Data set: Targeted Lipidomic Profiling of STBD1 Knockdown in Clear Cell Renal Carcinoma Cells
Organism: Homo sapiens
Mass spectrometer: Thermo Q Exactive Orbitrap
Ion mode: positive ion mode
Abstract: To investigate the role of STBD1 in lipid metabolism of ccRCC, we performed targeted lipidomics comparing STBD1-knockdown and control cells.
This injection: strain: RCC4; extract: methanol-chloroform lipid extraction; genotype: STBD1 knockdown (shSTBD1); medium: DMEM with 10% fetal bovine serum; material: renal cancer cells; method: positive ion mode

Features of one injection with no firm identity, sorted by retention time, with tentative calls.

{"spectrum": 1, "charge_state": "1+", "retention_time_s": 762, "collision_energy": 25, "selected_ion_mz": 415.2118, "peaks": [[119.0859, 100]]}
Ion formula C24H31O6+; adduct and structure open.
Assigned peaks: 119.0859: C9H11+
Ranked candidates: Schizandrin, COc1cc2c(c(OC)c1OC)-c1c(cc(OC)c(OC)c1OC)CC(C)(O)C(C)C2 as [M+H-H2O]+: 30%; CCc1ccc(C2OC3COC(c4ccc(CC)cc4)OC3C(C(O)CO)O2)cc1 as [M+H]+: 5%; Dimethyldibenzylidene sorbitol, Cc1ccc(C2OC3COC(c4ccc(C)c(C)c4)OC3C(C(O)CO)O2)cc1C as [M+H]+: 4%; none of these: 61%

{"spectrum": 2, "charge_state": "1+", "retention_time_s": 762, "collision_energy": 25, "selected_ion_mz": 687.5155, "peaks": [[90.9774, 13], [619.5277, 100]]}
Formula candidates: C37H71N2O9+ (score 0.14, explains 54%). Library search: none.

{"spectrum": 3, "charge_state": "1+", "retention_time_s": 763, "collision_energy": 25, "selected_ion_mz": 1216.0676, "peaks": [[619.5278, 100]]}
Best ion formula, uncertain: C74H144NaO10+. This ion alone may not settle the call. Much of the strong signal is not assigned to this ion.

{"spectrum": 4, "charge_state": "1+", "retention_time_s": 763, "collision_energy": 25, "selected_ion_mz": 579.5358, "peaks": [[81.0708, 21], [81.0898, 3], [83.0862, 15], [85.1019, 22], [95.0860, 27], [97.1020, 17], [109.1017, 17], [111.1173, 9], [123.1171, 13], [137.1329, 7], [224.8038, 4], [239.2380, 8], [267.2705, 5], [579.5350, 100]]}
Ion C37H71O4+, likely [M+H-H2O]+ of C37H72O5; structure open. Class: Glycerolipids.
Assigned peaks: 579.5350: C37H71O4+ precursor; 267.2705: C18H35O+; 239.2380: C16H31O+; 137.1329: C10H17+; 123.1171: C9H15+; 111.1173: C8H15+; 109.1017: C8H13+; 97.1020: C7H13+; 95.0860: C7H11+; 85.1019: C6H13+; 83.0862: C6H11+; 81.0708: C6H9+

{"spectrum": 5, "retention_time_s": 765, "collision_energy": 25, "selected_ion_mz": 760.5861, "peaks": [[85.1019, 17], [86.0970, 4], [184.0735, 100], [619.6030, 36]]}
Ion C42H83NO8P+, likely [M+H]+ of C42H82NO8P; structure open. Class: Glycerophospholipids. The spectrum may be mixed.
Assigned peaks: 184.0735: C5H15NO4P+; 86.0970: C5H12N+; 85.1019: C6H13+

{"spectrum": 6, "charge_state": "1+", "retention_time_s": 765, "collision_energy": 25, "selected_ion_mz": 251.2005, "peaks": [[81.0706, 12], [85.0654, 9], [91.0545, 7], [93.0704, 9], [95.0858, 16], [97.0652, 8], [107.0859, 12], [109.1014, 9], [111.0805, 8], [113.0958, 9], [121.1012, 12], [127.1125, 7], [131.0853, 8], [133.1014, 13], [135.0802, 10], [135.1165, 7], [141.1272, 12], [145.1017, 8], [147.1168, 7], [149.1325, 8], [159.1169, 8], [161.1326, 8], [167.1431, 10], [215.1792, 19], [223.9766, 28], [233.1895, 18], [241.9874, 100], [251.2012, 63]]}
Ion formula C16H27O2+; adduct and structure open.

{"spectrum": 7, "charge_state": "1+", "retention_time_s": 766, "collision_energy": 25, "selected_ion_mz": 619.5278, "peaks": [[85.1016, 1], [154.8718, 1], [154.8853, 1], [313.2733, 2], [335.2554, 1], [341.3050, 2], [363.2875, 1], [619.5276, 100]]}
Ion formula C37H72NaO5+; adduct and structure open. This scan alone may not settle the call.

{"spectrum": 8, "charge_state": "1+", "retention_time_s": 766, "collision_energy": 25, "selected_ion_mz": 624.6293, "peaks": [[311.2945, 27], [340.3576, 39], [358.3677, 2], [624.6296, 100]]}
Ion formula C40H82NO3+; adduct and structure open.
